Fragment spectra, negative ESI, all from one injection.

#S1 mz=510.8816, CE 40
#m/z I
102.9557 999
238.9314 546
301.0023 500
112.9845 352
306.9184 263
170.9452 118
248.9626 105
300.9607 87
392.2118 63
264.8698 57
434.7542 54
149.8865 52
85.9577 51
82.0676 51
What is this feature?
Likely inorganic or metal-containing ion. Estimated probability 0.80. RT = 10.5 min

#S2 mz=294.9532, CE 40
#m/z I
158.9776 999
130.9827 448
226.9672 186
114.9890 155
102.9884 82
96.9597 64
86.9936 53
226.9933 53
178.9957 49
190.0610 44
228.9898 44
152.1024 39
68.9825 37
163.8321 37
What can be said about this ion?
Likely inorganic or metal-containing ion. Estimated probability 0.80. RT = 10.5 min

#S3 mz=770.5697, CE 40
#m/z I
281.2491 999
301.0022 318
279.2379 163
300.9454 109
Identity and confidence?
Tentative composition C43H81NO8P-. RT = 10.5 min

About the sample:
Organism: Triticum aestivum
MS platform: Thermo Q Exactive HF-X Orbitrap
Preparation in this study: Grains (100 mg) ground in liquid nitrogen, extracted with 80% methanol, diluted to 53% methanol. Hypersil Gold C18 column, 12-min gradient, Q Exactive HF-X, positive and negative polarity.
Extract: 80% methanol
Material: grain
Method: negative polarity, C18
Strain: Zhengmai 7698
Sample: chromatography: Reversed phase; Thermo Hypersil GOLD C18 (100 x 2.1mm, 1.9um)
Dataset: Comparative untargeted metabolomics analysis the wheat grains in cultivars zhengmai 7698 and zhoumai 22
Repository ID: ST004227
